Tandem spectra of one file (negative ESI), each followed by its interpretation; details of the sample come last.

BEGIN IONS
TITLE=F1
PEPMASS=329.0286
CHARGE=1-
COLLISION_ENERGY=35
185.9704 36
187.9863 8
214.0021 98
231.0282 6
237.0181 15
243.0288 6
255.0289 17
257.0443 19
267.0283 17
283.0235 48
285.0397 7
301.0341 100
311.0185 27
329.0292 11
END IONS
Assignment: Tentative composition C16H9O8-. The call may need more than this one scan. Retention 9.8 min.
Peak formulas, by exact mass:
- 231.0282 C12H7O5- (loss of C4H2O3)
- 243.0288 C13H7O5- (loss of C3H2O3)
- 257.0443 C14H9O5- (loss of C2O3)
- 285.0397 C15H9O6- (loss of CO2)
- 301.0341 C15H9O7- (loss of CO)
- 329.0292 precursor

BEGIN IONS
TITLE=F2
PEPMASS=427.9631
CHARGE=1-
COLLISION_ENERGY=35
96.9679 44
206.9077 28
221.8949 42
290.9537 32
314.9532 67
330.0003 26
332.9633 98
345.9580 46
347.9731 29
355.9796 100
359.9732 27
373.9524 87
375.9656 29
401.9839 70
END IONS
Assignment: Likely inorganic or metal-containing ion. Retention 10.2 min.

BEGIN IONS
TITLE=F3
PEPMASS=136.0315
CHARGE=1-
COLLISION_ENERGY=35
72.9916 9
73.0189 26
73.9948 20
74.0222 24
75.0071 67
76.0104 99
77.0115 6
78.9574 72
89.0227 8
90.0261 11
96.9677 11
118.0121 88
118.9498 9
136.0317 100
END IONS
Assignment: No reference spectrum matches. Formula: undetermined. Losses from the precursor: CH2O2 to 90.0261, C2H4O2 to 76.0104. Retention 9.4 min.

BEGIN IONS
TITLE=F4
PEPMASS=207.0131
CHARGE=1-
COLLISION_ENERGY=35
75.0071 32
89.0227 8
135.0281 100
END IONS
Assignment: Tentative composition C6H7O8-. A better scan would help confirm this. Much of the strong signal is not assigned to this ion. Retention 9.4 min.

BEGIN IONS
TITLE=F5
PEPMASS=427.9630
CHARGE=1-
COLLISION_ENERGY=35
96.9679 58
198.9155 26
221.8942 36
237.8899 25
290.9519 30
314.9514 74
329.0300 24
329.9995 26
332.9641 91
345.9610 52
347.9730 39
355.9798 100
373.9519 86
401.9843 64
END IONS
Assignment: Likely inorganic or metal-containing ion. Retention 9.3 min.

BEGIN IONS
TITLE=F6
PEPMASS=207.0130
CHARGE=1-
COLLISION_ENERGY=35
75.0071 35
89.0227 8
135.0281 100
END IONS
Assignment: Tentative composition C6H7O8-. A better scan would help confirm this. Much of the strong signal is not assigned to this ion. Retention 9.8 min.

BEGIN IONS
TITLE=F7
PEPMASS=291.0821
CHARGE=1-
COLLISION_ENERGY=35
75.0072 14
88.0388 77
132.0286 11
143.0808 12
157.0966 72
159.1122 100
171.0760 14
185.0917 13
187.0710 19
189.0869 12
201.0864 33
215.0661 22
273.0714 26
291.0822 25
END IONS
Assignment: EDTA, O=C(O)CN(CCN(CC(=O)O)CC(=O)O)CC(=O)O; C10H16N2O8, [M-H]-. No standard was run. Retention 10.2 min.

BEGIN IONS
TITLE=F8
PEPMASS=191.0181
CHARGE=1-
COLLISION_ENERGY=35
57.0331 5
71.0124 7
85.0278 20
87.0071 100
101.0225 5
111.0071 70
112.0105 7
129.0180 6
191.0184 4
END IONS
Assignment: Ion formula C6H7O7-; adduct and structure open. A better scan would help confirm this. Much of the strong signal is not assigned to this ion. Retention 9.0 min.

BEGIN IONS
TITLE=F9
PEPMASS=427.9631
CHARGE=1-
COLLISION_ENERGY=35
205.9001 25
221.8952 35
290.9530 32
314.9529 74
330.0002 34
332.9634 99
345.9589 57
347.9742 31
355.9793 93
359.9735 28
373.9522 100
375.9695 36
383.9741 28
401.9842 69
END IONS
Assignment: Likely inorganic or metal-containing ion. Retention 9.7 min.

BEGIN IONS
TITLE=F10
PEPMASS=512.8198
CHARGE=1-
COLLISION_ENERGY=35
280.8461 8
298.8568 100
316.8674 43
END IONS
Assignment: Likely inorganic or metal-containing ion. Retention 9.0 min.

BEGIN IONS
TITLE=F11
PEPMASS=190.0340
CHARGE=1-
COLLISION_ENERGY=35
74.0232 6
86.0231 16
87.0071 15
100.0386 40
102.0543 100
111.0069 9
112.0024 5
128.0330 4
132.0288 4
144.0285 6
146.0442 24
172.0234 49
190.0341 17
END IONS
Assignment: Tentative composition C6H8NO6-. The call may need more than this one scan. Retention 9.1 min.

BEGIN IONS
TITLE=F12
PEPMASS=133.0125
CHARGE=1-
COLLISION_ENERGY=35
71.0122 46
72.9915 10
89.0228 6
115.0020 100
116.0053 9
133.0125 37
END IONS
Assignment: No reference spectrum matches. Formula: undetermined. Losses from the precursor: H2O to 115.0020, C2H4O2 to 72.9915. Retention 9.4 min.

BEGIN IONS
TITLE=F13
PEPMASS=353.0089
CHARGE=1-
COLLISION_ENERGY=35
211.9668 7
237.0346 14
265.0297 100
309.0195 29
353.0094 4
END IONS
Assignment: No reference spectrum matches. Ranked ion formulas (unconfirmed): C13H11N2O6P2- (91% of fragment height). Losses from the precursor: CO2 to 309.0195. Retention 9.7 min.

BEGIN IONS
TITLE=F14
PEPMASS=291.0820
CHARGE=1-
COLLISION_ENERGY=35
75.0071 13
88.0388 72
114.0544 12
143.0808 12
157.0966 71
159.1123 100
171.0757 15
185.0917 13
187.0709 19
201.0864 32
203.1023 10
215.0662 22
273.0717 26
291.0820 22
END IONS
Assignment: Ion formula C10H15N2O8-; adduct and structure open. Retention 9.8 min.

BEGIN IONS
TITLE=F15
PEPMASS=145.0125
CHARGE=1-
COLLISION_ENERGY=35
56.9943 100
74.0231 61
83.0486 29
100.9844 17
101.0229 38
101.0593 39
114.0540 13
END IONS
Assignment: Ion formula C5H5O5-; adduct and structure open. A better scan would help confirm this. Much of the strong signal is not assigned to this ion. The spectrum may be mixed. Retention 9.3 min.

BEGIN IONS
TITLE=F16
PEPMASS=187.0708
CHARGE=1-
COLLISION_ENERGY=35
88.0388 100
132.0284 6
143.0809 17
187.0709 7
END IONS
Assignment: Tentative composition C7H11N2O4-. Another ion of the same compound would help confirm this. Much of the strong signal is not assigned to this ion. Retention 9.8 min.

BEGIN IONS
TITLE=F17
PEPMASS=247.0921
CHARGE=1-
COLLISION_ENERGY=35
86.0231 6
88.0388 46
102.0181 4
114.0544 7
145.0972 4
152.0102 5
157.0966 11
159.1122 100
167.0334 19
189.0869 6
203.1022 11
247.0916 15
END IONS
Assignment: Ion formula C9H15N2O6-; adduct and structure open. Retention 9.9 min.

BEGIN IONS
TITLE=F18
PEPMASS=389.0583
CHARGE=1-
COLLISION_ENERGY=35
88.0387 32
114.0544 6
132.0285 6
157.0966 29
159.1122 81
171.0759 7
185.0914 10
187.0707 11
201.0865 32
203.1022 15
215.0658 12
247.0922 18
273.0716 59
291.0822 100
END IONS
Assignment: Tentative composition C10H18N2O12P-. Retention 9.2 min.

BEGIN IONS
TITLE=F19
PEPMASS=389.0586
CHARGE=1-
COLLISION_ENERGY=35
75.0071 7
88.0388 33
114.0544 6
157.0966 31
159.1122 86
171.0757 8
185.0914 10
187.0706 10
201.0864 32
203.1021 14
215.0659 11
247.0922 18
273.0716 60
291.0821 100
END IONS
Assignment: Tentative composition C10H18N2O12P-. Retention 9.6 min.

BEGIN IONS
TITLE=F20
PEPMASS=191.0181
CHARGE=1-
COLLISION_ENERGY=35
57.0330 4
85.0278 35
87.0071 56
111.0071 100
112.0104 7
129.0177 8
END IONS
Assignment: Ion formula C6H7O7-; adduct and structure open. A better scan would help confirm this. Much of the strong signal is not assigned to this ion. Retention 9.9 min.

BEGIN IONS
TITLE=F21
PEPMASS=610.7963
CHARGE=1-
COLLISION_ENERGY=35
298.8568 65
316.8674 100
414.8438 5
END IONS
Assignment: Likely inorganic or metal-containing ion. Retention 9.0 min.

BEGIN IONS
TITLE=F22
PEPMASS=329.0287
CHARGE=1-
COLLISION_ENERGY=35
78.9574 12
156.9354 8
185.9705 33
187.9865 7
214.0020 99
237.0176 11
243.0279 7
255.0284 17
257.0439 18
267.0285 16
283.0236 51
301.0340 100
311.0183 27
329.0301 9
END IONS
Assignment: Tentative composition C16H9O8-. The call may need more than this one scan. Retention 9.4 min.
Peak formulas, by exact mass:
- 257.0439 C14H9O5- (loss of C2O3)
- 301.0340 C15H9O7- (loss of CO)
- 329.0301 precursor

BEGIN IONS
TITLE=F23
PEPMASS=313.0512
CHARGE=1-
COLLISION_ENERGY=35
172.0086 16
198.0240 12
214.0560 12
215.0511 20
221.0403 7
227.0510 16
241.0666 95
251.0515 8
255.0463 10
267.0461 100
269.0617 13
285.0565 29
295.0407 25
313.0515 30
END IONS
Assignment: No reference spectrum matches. Formula: undetermined. Losses from the precursor: H2O to 295.0407, CO to 285.0565, CH2O2 to 267.0461, C3H2O3 to 227.0510. Retention 9.2 min.

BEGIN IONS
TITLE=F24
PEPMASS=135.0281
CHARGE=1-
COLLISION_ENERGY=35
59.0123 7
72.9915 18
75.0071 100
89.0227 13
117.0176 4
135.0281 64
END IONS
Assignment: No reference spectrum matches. Formula: undetermined. Losses from the precursor: CH2O2 to 89.0227, C2H4O2 to 75.0071. Retention 9.5 min.

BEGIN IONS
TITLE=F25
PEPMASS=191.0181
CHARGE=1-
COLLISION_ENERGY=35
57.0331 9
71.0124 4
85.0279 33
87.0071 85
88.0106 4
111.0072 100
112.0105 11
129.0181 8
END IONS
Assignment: Ion formula C6H7O7-; adduct and structure open. A better scan would help confirm this. Much of the strong signal is not assigned to this ion. Retention 9.5 min.

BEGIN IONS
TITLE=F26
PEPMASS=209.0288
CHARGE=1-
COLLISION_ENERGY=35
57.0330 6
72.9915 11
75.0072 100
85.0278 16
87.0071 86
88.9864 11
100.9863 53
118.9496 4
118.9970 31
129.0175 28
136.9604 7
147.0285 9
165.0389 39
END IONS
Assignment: Ion C6H9O8-, likely [M-H]- of C6H10O8; structure open. Much of the strong signal is not assigned to this ion. Retention 10.2 min.

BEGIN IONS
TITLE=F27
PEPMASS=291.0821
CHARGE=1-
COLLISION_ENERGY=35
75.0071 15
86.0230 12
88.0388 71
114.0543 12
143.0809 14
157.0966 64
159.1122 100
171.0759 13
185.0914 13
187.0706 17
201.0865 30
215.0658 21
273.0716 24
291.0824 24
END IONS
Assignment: EDTA, O=C(O)CN(CCN(CC(=O)O)CC(=O)O)CC(=O)O; C10H16N2O8, [M-H]-. No standard was run. Retention 9.4 min.

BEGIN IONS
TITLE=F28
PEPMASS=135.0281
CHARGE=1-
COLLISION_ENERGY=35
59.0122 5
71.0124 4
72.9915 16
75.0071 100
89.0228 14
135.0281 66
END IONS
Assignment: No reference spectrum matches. Formula: undetermined. Losses from the precursor: CH2O2 to 89.0228, C2H4O2 to 75.0071. Retention 10.0 min.

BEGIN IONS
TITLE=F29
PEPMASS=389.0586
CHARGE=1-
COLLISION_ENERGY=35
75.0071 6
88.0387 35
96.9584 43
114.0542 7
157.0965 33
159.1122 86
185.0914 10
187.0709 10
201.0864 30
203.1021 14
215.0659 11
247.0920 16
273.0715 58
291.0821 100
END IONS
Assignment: Tentative composition C10H18N2O12P-. Retention 10.1 min.

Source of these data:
Sample origin: Mus musculus
Mass spectrometer: Thermo Q Exactive Orbitrap
Preparation in this study: Tissue homogenized in 80% methanol by bead mill, serum extracted with methanol, dried and reconstituted in 50% acetonitrile; ZIC-pHILIC UHPLC on Q Exactive Orbitrap, polarity switching.
Time: embryonic day 12
Genotype: Akita diabetic dam
Health: diabetic pregnancy (hyperglycemic)
Treatment: 13C-glucose infusion of dam for 3 hours
Material: maternal serum
Title: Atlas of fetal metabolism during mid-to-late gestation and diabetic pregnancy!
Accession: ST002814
